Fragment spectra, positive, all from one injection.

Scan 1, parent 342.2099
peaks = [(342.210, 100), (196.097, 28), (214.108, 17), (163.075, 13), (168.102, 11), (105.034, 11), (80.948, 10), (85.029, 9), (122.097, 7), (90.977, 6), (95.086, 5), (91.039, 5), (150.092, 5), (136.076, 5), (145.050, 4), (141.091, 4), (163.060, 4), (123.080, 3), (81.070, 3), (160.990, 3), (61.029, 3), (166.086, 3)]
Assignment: Low-mass fragments fit 168.102 C9H14NO2+, 150.092 C9H12NO+, 141.091 C8H13O2+, 136.076 C8H10NO+, 123.080 C8H11O+, 122.097 C8H12N+, 95.086 C7H11+, 91.039 C3H7O3+, 85.029 C4H5O2+, 81.070 C6H9+, 61.029 C2H5O2+. Commonly read as 136.076 (tyrosine immonium), though other structures fit. Observed at 5.6 min.

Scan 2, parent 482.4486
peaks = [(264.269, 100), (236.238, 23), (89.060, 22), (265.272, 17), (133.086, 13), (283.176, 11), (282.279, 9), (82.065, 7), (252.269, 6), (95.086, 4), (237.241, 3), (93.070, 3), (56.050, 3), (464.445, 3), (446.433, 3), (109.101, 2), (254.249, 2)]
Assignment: Low-mass fragments fit 133.086 C6H13O3+, 89.060 C4H9O2+, 82.065 C5H8N+. Commonly read as 89.060 (polyethylene glycol unit), though other structures fit. Observed at 7.7 min.

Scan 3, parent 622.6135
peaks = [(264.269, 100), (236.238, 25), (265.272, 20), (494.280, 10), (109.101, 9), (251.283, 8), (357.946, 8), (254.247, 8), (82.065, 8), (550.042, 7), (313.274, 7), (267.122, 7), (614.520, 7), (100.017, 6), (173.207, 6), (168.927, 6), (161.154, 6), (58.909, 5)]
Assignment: Likely formula C40H79NO3 ([M+H]+, ion C40H80NO3+). Class: Sphingolipids. This scan alone may not settle the call. Confidence 0.92. Observed at 7.9 min.
Assigned peaks: 313.274 C19H37O3+; 264.269 C18H34N+; 254.247 C16H32NO+; 236.238 C16H30N+; 161.154 C9H21O2+; 109.101 C8H13+; 82.065 C5H8N+

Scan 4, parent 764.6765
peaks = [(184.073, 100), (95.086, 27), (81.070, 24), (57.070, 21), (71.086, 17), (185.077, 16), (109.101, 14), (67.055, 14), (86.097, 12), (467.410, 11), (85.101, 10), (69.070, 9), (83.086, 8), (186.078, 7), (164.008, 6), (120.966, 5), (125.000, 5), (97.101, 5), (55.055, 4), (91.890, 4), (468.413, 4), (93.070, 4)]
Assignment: Low-mass fragments fit 109.101 C8H13+, 97.101 C7H13+, 95.086 C7H11+, 86.097 C5H12N+, 85.101 C6H13+, 83.086 C6H11+, 81.070 C6H9+, 71.086 C5H11+, 69.070 C5H9+, 67.055 C5H7+, 57.070 C4H9+. Observed at 8.2 min.

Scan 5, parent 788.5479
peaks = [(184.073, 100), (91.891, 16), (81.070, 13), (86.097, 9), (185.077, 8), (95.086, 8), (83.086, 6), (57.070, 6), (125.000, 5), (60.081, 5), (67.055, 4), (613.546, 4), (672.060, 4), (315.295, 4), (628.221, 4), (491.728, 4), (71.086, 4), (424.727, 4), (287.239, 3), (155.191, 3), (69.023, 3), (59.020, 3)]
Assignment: Probably PS 36:2, C42H78NO10P, as [M+H]+. Confidence 0.82. Observed at 8.4 min.
Assigned peaks: 184.073 C5H15NO4P+; 125.000 C2H6O4P+; 95.086 C7H11+; 86.097 C5H12N+; 83.086 C6H11+; 81.070 C6H9+; 67.055 C5H7+; 60.081 C3H10N+; 57.070 C4H9+

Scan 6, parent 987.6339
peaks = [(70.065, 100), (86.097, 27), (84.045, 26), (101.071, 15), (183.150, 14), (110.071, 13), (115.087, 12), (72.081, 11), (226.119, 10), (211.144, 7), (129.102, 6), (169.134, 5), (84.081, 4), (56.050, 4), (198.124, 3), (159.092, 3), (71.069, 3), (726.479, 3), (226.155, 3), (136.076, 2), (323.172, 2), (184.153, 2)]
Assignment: Low-mass fragments fit 169.134 C9H17N2O+, 129.102 C6H13N2O+, 115.087 C5H11N2O+, 110.071 C5H8N3+, 101.071 C4H9N2O+, 86.097 C5H12N+, 84.045 C4H6NO+, 72.081 C4H10N+, 70.065 C4H8N+. Commonly read as 86.097 (leucine or isoleucine immonium), 84.045 (glutamate or glutamine fragment), 70.065 (proline immonium), though other structures fit. Observed at 8.4 min.

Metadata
Species: Homo sapiens
Acquired on: Q Exactive
Run details: material: human milk
